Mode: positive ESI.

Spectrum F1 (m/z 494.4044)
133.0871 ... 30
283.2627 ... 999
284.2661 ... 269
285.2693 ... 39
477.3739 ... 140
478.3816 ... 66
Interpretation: Ion formula probably C26H56NO7+. A better scan would help confirm this. Much of the strong signal is not assigned to this ion. RT 7.6 min.

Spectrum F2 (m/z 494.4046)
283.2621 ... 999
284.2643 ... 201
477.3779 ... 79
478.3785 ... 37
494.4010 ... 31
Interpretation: Ion formula C26H56NO7+; adduct and structure open. Much of the strong signal is not assigned to this ion. RT 7.6 min.

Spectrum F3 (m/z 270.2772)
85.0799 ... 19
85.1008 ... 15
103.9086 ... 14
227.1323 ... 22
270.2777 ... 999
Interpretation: Ion formula probably C17H36NO+. A better scan would help confirm this. RT 7.6 min.

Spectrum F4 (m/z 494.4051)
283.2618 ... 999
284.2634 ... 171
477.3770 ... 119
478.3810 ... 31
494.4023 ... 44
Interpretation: Losses from the precursor: NH3 to 477.3770. Ion formula C26H56NO7+; adduct and structure open. Much of the strong signal is not assigned to this ion. RT 7.6 min.

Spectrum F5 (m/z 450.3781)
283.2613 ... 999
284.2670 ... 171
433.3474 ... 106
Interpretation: Ion formula C24H52NO6+; adduct and structure open. Much of the strong signal is not assigned to this ion. RT 7.6 min.

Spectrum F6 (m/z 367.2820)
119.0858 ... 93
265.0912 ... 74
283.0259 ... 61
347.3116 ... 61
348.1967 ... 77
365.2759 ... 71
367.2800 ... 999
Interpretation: Ion formula probably C20H40NaO4+. A better scan would help confirm this. RT 7.6 min.

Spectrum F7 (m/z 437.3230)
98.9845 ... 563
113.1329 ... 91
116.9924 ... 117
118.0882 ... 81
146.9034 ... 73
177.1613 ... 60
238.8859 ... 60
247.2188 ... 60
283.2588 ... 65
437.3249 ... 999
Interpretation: Ion formula probably C24H46NaO5+. Another ion of the same compound would help confirm this. RT 7.7 min.

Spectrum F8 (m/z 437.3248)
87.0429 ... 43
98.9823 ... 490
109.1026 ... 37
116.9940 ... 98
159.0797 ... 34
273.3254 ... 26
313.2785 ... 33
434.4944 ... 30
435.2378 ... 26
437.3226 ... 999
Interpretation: Ion formula probably C24H46NaO5+. Another ion of the same compound would help confirm this. RT 7.7 min.

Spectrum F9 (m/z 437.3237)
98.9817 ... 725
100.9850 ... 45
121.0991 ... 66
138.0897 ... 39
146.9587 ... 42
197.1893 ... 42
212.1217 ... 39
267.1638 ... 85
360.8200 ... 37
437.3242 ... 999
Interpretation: Ion formula probably C24H46NaO5+. Another ion of the same compound would help confirm this. RT 7.7 min.

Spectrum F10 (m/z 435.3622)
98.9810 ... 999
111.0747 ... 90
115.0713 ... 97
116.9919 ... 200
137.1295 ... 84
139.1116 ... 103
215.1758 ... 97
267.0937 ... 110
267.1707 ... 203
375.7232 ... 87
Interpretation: Ion formula C24H52O4P+; adduct and structure open. A better scan would help confirm this. Much of the strong signal is not assigned to this ion. RT 7.9 min.

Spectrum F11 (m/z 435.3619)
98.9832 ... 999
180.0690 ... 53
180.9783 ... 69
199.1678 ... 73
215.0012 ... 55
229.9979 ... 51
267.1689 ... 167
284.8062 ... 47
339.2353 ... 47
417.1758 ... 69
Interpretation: [M+H]+ of C24H51O4P; best candidate, uncertain: Tris(2-ethylhexyl)phosphate, CCCCC(CC)COP(=O)(OCC(CC)CCCC)OCC(CC)CCCC. A better scan would help confirm this. RT 7.9 min.
Structure candidates for C24H51O4P [M+H]+, most likely first: Tris(2-ethylhexyl)phosphate, CCCCC(CC)COP(=O)(OCC(CC)CCCC)OCC(CC)CCCC (0.53) | trioctyl phosphate, CCCCCCCCOP(=O)(OCCCCCCCC)OCCCCCCCC (0.05) | none of these (0.42)

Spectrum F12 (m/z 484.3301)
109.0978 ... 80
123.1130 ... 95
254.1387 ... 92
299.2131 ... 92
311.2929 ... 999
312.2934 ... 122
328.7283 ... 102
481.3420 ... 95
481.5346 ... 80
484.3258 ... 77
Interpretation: Formula: undetermined. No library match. RT 7.9 min.

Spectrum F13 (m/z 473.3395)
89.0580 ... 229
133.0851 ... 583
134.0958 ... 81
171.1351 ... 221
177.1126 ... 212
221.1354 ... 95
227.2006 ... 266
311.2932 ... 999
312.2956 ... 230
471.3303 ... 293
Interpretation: Ion formula probably C31H46NaO2+. A better scan would help confirm this. RT 7.9 min.

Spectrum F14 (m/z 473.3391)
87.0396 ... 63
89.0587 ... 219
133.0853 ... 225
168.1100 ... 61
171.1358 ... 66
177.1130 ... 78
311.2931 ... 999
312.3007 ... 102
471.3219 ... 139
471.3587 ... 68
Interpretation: Tentatively Phylloquinone, CC(=CCC1=C(C)C(=O)c2ccccc2C1=O)CCCC(C)CCCC(C)CCCC(C)C or a related isomer (C31H46O2, [M+Na]+). A better scan would help confirm this. RT 7.9 min.
Structure candidates for C31H46O2 [M+Na]+, most likely first: Phylloquinone, CC(=CCC1=C(C)C(=O)c2ccccc2C1=O)CCCC(C)CCCC(C)CCCC(C)C (0.53) | none of these (0.47)

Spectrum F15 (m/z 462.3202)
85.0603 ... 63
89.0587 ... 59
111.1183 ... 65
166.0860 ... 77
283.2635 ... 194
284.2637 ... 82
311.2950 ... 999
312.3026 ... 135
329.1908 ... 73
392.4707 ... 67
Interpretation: Ion formula probably C27H44NO5+. Likely class: Steroids and steroid derivatives. RT 8.0 min.
Structure candidates for C27H40O5 [M+NH4]+, most likely first: CC1CCC2(OC1)OC1CC3C4CCC5CC(O)CCC5(C)C4C(=O)C(=O)C3(C)C1C2C (0.14) | Nummularogenin, CC1CCC2(OC1)OC1CC3C4CCC5CC(O)C(=O)CC5(C)C4CC(=O)C3(C)C1C2C (0.09) | CC1COC2(OC3CC4C5CCC6CC(O)CCC6(C)C5CC(=O)C4(C)C3C2C)C(=O)C1 (0.08) | Kammogenin, CC1CCC2(OC1)OC1CC3C4CC=C5CC(O)C(O)CC5(C)C4CC(=O)C3(C)C1C2C (0.08) | none of these (0.61)

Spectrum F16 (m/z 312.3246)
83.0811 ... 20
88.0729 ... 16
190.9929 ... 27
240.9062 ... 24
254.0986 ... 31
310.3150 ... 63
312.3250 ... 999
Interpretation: Ion formula C20H42NO+; adduct and structure open. A better scan would help confirm this. RT 8.0 min.

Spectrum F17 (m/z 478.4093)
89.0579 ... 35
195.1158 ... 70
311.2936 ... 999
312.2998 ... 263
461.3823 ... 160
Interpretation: Losses from the precursor: NH3 to 461.3823. Ion formula C26H56NO6+; adduct and structure open. Much of the strong signal is not assigned to this ion. RT 8.2 min.

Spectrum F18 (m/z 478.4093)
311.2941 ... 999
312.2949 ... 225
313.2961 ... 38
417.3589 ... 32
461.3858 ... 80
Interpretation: Ion formula C26H56NO6+; adduct and structure open. Much of the strong signal is not assigned to this ion. RT 8.2 min.

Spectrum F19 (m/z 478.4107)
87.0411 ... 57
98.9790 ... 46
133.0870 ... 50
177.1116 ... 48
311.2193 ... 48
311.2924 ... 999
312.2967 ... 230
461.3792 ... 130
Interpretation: Ion formula C26H56NO6+; adduct and structure open. Much of the strong signal is not assigned to this ion. RT 8.2 min.

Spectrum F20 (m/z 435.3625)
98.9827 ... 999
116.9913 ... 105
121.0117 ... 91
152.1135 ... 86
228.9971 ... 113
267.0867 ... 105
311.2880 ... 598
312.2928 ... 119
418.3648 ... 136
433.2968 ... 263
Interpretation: Ion formula probably C24H52O4P+. A better scan would help confirm this. Much of the strong signal is not assigned to this ion. RT 8.2 min.

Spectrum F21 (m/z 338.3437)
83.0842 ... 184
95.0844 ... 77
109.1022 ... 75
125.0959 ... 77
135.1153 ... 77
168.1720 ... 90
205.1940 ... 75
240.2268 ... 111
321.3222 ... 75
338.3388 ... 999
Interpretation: Ion formula C22H44NO+; adduct and structure open. A better scan would help confirm this. RT 8.3 min.

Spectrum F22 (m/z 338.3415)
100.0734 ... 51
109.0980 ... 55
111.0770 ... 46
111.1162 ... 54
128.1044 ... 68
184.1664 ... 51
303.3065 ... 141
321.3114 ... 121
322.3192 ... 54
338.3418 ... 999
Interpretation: Ion formula C22H44NO+; adduct and structure open. RT 8.3 min.

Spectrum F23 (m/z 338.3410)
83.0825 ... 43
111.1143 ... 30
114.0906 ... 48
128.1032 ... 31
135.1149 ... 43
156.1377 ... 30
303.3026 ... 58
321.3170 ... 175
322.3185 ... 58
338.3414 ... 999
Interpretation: Losses from the precursor: H2O + NH3 to 303.3026. Ion formula C22H44NO+; adduct and structure open. RT 8.3 min.

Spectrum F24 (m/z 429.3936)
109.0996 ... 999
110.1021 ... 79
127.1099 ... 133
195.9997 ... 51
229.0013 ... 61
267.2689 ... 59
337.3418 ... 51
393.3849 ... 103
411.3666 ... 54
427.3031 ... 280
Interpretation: Ion formula C26H53O4+; adduct and structure open. A better scan would help confirm this. Much of the strong signal is not assigned to this ion. RT 8.3 min.

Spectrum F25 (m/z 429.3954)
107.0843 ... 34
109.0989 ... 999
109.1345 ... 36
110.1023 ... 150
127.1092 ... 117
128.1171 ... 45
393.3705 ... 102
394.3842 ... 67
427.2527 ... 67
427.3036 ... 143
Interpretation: Ion formula C26H53O4+; adduct and structure open. A better scan would help confirm this. Much of the strong signal is not assigned to this ion. RT 8.4 min.

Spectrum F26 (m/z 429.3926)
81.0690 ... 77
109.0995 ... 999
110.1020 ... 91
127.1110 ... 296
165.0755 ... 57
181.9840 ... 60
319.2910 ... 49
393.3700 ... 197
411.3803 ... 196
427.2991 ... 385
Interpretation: Losses from the precursor: H2O to 411.3803, 2 H2O to 393.3700. Ion formula C26H53O4+; adduct and structure open. A better scan would help confirm this. Much of the strong signal is not assigned to this ion. RT 8.4 min.

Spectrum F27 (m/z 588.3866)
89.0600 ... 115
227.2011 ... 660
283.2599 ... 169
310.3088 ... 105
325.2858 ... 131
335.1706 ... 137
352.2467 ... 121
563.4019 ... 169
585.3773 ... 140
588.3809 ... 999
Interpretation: By mass alone: 89.0600 C4H9O2+. Commonly read as 89.0600 (polyethylene glycol unit), though other structures fit. Formula: undetermined. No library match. RT 8.6 min.

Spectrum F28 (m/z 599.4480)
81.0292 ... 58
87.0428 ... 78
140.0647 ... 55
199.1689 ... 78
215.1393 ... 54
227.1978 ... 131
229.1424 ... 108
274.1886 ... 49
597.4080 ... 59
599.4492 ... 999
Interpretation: Ion formula probably C32H64NaO8+. Another ion of the same compound would help confirm this. RT 8.6 min.

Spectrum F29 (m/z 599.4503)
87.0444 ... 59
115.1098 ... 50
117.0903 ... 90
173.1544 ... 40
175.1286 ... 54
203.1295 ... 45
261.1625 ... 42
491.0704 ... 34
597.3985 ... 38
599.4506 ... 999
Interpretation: Ion formula probably C32H64NaO8+. Another ion of the same compound would help confirm this. RT 8.7 min.

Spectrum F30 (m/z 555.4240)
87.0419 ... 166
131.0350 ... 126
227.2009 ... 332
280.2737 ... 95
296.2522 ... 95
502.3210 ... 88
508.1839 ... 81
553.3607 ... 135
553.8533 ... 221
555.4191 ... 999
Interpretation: Ion formula probably C30H60NaO7+. A better scan would help confirm this. RT 8.7 min.

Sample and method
Organism or sample type: Homo sapiens
Acquired on: maXis impact HD
Study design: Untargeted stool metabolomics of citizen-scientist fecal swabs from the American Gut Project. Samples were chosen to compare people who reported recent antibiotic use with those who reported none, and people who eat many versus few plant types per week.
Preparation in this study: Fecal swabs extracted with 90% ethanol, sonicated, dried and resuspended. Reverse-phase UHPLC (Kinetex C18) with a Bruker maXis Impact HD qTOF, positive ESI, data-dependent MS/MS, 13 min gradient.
Material: stool (fecal swab)
Extract: 90% ethanol-water
Method: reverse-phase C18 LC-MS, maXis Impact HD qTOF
Project: American Gut Phase 1 - Metabolomics
Keywords: human, stool, fecal, metabolome
